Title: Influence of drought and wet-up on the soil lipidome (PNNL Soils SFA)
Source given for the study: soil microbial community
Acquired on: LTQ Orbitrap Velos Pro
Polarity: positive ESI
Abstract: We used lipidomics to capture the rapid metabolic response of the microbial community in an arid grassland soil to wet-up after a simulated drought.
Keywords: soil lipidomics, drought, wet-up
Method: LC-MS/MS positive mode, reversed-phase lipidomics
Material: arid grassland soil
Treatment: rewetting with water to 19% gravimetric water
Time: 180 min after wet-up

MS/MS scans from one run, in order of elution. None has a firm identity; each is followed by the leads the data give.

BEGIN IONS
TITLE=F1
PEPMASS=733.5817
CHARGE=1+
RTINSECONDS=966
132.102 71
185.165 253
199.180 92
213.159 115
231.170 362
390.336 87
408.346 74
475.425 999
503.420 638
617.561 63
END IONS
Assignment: By mass alone: 132.102 C6H14NO2+. Candidate ion formulas, none certain: C40H82N2O7P+ 0.40; C42H77N4O6+ 0.17. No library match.

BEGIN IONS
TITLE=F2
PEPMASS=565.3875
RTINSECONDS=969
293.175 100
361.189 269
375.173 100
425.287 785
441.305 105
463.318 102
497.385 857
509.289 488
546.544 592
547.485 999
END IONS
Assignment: Best ion formula, uncertain: C36H53O5+. A better scan would help confirm this. Some main peaks are unassigned, so the spectrum may be mixed.

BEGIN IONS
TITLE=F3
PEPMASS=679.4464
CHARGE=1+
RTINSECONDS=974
439.202 206 C26H32O4P+
455.197 99 C26H32O5P+
493.249 89 C30H38O4P+
495.265 271 C30H40O4P+
511.260 999 C30H40O5P+
549.312 116 C34H46O4P+
551.328 91 C34H48O4P+
567.323 678 C34H48O5P+
605.375 81 C38H54O4P+ (C4H10O lost)
623.385 150 C38H56O5P+ (C4H8 lost)
END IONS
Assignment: Best ion formula, uncertain: C42H64O5P+.
Chance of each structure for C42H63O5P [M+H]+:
  CC(C)(C)c1ccc(OP(=O)(Oc2ccc(C(C)(C)C)cc2C(C)(C)C)Oc2ccc(C(C)(C)CO)cc2C(C)(C)C)c(C(C)(C)C)c1 (in silico) (14%)
  something else (86%)

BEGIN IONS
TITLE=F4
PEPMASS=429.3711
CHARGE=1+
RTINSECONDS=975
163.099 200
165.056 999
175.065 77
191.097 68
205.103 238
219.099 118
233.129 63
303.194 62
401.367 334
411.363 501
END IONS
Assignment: Best ion formula, uncertain: C29H49O2+. Some main peaks are unassigned, so the spectrum may be mixed.

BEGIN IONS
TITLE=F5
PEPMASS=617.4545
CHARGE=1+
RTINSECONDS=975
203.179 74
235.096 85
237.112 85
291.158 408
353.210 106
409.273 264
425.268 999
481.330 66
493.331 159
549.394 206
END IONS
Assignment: Losses from the precursor: C5H8 to 549.394. Candidate ion formulas, none certain: C41H61O4+ 0.88. The first would be C41H60O4 as [M+H]+. Under C41H61O4+: peaks explained: 549.394 C36H53O4+, 493.331 C32H45O4+, 481.330 C31H45O4+, 425.268 C27H37O4+, 409.273 C27H37O3+, 353.210 C23H29O3+, 291.158 C17H23O4+, 237.112 C13H17O4+, 235.096 C13H15O4+, 203.179 C15H23+. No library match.

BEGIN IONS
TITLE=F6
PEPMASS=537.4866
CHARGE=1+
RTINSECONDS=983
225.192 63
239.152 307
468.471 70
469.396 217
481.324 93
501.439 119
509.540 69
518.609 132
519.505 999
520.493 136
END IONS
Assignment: Ion formula C34H65O4+; adduct and structure open. A better scan would help confirm this.

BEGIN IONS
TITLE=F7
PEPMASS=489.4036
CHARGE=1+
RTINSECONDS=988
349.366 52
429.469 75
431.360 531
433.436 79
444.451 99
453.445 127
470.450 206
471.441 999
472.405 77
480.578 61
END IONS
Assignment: Best ion formula, uncertain: C30H53N2O3+. A better scan would help confirm this.

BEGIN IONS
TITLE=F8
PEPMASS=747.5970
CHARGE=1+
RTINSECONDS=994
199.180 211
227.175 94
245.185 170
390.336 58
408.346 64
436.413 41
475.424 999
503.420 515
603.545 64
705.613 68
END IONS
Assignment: Candidate ion formulas, none certain: C41H84N2O7P+ 0.39; C43H79N4O6+ 0.18. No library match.

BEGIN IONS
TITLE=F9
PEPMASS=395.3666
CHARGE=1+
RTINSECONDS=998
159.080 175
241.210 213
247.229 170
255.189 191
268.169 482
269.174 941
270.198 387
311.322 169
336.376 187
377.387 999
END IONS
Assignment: Best ion formula, uncertain: C29H47+. A better scan would help confirm this. Some main peaks are unassigned, so the spectrum may be mixed.

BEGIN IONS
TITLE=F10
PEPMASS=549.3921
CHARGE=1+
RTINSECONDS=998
95.085 156 C7H11+
109.101 157 C8H13+
291.158 465 C17H23O4+
341.210 264 C22H29O3+
345.205 136 C21H29O4+
357.205 999 C22H29O4+
425.268 355 C27H37O4+
481.331 165 C31H45O4+ (C5H8 lost)
493.250 277
549.390 445 precursor
END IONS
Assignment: Best ion formula, uncertain: C36H53O4+. Class: Prenol lipids.

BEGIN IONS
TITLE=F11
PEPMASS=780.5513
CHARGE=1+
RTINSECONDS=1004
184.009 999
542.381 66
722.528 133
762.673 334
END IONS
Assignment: Best ion formula, uncertain: C44H79NO8P+.

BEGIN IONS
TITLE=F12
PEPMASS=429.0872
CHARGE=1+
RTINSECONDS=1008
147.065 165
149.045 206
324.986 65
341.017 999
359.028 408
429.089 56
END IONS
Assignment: Reads as siloxane background ion.

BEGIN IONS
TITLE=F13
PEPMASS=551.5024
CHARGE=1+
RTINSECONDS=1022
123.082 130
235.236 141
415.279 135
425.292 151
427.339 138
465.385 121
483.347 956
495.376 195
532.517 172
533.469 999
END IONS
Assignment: Ion formula C35H67O4+; adduct and structure open. A better scan would help confirm this.

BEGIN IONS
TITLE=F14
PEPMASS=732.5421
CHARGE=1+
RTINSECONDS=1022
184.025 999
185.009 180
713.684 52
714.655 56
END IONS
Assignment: Best ion formula, uncertain: C40H77NO8P+. The selected precursor is its M+2 isotope peak.

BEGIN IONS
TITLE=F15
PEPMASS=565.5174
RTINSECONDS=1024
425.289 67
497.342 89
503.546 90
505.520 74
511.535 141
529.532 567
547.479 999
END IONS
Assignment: Best ion formula, uncertain: C36H69O4+. Some main peaks are unassigned, so the spectrum may be mixed.

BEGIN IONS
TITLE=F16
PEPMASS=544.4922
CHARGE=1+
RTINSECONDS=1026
244.227 111 C14H30NO2+
252.268 99 C17H34N+
264.268 413 C18H34N+
265.252 186 C18H33O+
282.279 999 C18H36NO+
300.289 463 C18H38NO2+
318.300 70 C18H40NO3+
490.461 52 C32H60NO2+ (3 H2O lost)
508.472 320 C32H62NO3+ (2 H2O lost)
526.482 818 C32H64NO4+ (H2O lost)
END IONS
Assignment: Tentatively the lipid Cer 32:0;O4 (C32H65NO5, [M+H]+).

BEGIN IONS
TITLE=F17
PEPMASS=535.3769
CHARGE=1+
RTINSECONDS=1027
97.101 71 C7H13+
221.080 127 C12H13O4+
277.143 261 C16H21O4+
285.148 103 C18H21O3+
341.210 168 C22H29O3+
343.190 999 C21H27O4+
411.252 155 C26H35O4+
423.172 77
467.315 84 C30H43O4+ (C5H8 lost)
479.234 178
END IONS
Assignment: Best ion formula, uncertain: C35H51O4+. Class: Prenol lipids.

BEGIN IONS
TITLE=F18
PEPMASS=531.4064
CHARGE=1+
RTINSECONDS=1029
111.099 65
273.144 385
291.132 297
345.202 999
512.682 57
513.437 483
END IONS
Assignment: Best ion formula, uncertain: C30H59O5S+. A better scan would help confirm this. Some main peaks are unassigned, so the spectrum may be mixed.

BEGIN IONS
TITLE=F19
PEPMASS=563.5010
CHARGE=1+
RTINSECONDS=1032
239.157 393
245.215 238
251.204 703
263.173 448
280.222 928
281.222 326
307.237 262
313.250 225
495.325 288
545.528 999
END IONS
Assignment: Ion formula C36H67O4+; adduct and structure open. A better scan would help confirm this. Some main peaks are unassigned, so the spectrum may be mixed.

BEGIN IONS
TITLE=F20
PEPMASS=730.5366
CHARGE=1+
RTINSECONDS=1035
184.000 999 C3H7NO6P+
711.805 110
712.661 181
END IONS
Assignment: Best ion formula, uncertain: C40H77NO8P+. A better scan would help confirm this.

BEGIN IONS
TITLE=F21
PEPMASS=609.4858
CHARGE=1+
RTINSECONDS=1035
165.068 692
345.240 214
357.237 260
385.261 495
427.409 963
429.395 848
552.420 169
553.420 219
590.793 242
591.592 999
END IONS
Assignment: Best ion formula, uncertain: C40H65O4+. Some main peaks are unassigned, so the spectrum may be mixed.

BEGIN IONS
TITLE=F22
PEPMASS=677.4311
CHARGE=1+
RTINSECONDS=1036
415.203 427 C24H32O4P+
471.265 142 C28H40O4P+
491.234 181 C30H36O4P+
509.244 410 C30H38O5P+
547.297 358 C34H44O4P+
565.307 999 C34H46O5P+
603.359 363 C38H52O4P+ (C4H10O lost)
621.370 735 C38H54O5P+ (C4H8 lost)
659.422 252 C42H60O4P+ (H2O lost)
677.429 180 precursor
END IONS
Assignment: Best ion formula, uncertain: C42H62O5P+.

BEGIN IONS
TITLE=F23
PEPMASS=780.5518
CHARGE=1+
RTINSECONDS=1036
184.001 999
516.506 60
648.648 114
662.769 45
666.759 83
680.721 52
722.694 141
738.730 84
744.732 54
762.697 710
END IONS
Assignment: Best ion formula, uncertain: C44H79NO8P+.

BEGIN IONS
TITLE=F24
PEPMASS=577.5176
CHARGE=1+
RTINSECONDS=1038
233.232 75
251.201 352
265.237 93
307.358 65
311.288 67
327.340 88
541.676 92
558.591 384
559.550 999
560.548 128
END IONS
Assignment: Best ion formula, uncertain: C37H69O4+. A better scan would help confirm this.

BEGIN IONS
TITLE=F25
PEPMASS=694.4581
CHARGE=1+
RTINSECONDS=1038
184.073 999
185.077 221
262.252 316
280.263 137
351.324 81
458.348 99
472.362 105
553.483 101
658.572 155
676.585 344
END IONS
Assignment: Formula: undetermined. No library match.

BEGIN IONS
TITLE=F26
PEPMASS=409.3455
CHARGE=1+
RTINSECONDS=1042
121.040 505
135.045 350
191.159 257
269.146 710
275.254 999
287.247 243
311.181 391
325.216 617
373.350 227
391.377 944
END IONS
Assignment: Ion formula C29H45O+; adduct and structure open. A better scan would help confirm this. Some main peaks are unassigned, so the spectrum may be mixed.

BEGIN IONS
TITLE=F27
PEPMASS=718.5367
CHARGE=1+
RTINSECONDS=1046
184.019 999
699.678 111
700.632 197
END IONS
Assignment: Best ion formula, uncertain: C39H77NO8P+. A better scan would help confirm this. Some main peaks are unassigned, so the spectrum may be mixed.

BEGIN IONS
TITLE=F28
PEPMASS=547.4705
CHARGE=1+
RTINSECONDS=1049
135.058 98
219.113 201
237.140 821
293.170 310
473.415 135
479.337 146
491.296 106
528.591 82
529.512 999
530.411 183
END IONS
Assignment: Ion formula C35H63O4+; adduct and structure open. A better scan would help confirm this. Some main peaks are unassigned, so the spectrum may be mixed.

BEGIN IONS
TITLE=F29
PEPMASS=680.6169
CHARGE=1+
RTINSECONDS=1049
95.085 47 C7H11+
252.268 85 C17H34N+
264.268 411 C18H34N+
265.252 190 C18H33O+
282.279 999 C18H36NO+
300.289 473 C18H38NO2+
318.300 62 C18H40NO3+
626.586 71 C42H76NO2+ (3 H2O lost)
644.596 382 C42H78NO3+ (2 H2O lost)
662.607 806 C42H80NO4+ (H2O lost)
END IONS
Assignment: Likely the lipid Cer 42:2;O4 (C42H81NO5, [M+H]+).

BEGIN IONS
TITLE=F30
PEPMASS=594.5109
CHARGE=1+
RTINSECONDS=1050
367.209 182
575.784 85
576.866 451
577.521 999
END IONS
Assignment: Reads as inorganic or metal-containing ion.
